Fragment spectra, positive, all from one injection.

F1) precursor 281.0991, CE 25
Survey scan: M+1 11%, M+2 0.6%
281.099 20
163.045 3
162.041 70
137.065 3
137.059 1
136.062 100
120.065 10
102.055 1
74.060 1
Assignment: [M+H]+ of C10H12N6O4; best candidate, uncertain: 3-hydroxy-2-(7H-purin-6-ylcarbamoylamino)butanoic acid, CC(O)C(NC(=O)Nc1ncnc2nc[nH]c12)C(=O)O. Eluted at 10.7 min.
Peak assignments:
- 120.065 C4H10NO3+
- 136.062 C5H6N5+
- 162.041 C6H4N5O+
- 281.099 C10H13N6O4+ precursor
Candidates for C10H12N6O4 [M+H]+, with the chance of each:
- 3-hydroxy-2-(7H-purin-6-ylcarbamoylamino)butanoic acid, CC(O)C(NC(=O)Nc1ncnc2nc[nH]c12)C(=O)O: 66%
- not listed: 34%

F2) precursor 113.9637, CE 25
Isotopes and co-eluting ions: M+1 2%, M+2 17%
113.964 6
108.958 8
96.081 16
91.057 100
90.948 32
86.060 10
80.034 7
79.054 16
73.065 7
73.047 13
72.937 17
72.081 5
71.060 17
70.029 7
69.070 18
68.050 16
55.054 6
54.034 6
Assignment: No annotation. Eluted at 10.5 min.

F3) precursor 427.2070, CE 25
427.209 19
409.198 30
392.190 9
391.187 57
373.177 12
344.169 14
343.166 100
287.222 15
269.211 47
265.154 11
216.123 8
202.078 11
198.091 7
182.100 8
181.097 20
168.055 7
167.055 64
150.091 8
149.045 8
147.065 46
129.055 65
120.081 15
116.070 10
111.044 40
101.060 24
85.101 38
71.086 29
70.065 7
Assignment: Best ion formula, uncertain: C20H31N2O8+. The spectrum may be mixed. Eluted at 10.5 min.
Peak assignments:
- 70.065 C4H8N+
- 71.086 C5H11+
- 85.101 C6H13+
- 101.060 C5H9O2+
- 111.044 C6H7O2+
- 116.070 C5H10NO2+
- 120.081 C8H10N+
- 129.055 C6H9O3+
- 147.065 C6H11O4+
- 149.045 C5H9O5+
- 150.091 C9H12NO+
- 167.055 C5H11O6+
- 181.097 C9H13N2O2+
- 198.091 C13H12NO+
- 216.123 C10H18NO4+
- 265.154 C14H21N2O3+
- 269.211 C16H29O3+
- 343.166 C19H23N2O4+
- 373.177 C20H25N2O5+
- 391.187 C20H27N2O6+
- 409.198 C20H29N2O7+
- 427.209 C20H31N2O8+ precursor

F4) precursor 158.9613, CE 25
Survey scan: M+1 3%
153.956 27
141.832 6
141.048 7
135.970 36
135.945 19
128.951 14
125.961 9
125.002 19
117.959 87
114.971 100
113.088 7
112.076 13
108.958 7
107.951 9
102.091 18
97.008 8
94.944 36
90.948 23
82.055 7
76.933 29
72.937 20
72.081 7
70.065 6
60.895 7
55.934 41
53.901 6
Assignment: Likely inorganic or metal-containing ion. Eluted at 10.7 min.

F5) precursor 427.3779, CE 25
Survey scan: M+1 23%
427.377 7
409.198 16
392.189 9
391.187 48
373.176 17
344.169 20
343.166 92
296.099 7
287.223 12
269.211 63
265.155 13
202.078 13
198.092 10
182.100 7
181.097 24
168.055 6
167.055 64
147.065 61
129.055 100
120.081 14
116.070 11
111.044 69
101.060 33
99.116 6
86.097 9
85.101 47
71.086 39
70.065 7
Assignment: Small ions: 168.055 C10H6N3+, 147.065 C6H11O4+, 129.055 C6H9O3+, 120.081 C8H10N+, 116.070 C5H10NO2+, 111.044 C6H7O2+, 101.060 C5H9O2+, 99.116 C7H15+, 86.097 C5H12N+, 85.101 C6H13+, 71.086 C5H11+, 70.065 C4H8N+. Eluted at 10.5 min.

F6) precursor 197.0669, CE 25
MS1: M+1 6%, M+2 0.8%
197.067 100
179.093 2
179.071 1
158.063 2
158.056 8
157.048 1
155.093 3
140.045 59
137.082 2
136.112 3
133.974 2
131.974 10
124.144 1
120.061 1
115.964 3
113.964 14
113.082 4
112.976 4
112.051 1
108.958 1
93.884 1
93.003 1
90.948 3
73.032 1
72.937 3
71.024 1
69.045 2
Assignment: [M+H]+ of C7H8N4O3; best candidate, uncertain: 1,7-dimethyluric acid, Cn1c(=O)[nH]c2[nH]c(=O)n(C)c2c1=O. Likely class: Imidazopyrimidines. Eluted at 10.6 min.
Peak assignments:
- 69.045 C3H5N2+
- 113.082 C4H9N4+
- 140.045 C5H6N3O2+
- 158.056 C5H8N3O3+
- 197.067 C7H9N4O3+ precursor
Candidates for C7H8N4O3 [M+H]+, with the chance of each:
- 1,7-dimethyluric acid, Cn1c(=O)[nH]c2[nH]c(=O)n(C)c2c1=O: 57%
- 1,3-dimethyluric acid, Cn1c(=O)c2[nH]c(=O)[nH]c2n(C)c1=O: 5%
- 1,9-dimethyluric acid, Cn1c(=O)[nH]c2c([nH]c(=O)n2C)c1=O: 5%
- 3-hydroxy-1,8-dimethyl-7H-purine-2,6-dione, Cc1nc2c([nH]1)c(=O)n(C)c(=O)n2O: 4%
- not listed: 29%

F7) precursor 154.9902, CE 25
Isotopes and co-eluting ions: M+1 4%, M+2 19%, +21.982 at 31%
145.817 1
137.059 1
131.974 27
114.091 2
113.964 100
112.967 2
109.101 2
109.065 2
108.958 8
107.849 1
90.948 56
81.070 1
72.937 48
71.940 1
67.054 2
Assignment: Likely inorganic or metal-containing ion. Eluted at 10.7 min.

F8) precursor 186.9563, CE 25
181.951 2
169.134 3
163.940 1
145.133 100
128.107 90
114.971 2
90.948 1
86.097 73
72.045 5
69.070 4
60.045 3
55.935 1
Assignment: Likely inorganic or metal-containing ion. A better scan would help confirm this. The spectrum may be mixed. Eluted at 10.6 min.

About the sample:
Sample origin: Homo sapiens
Mass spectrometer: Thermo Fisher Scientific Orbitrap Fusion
Sample: clinical group: maternal vitamin D deficient (25-D <20 ng/mL); material: infant stool; extract: methanol; chromatography: Reversed phase; Phenomenex Luna C18 (100 mm x 1 mm, 3-micron, 100 angstrom Pore); sample source: Infant Stool MS Ionization; vitamin d status: Low
Project: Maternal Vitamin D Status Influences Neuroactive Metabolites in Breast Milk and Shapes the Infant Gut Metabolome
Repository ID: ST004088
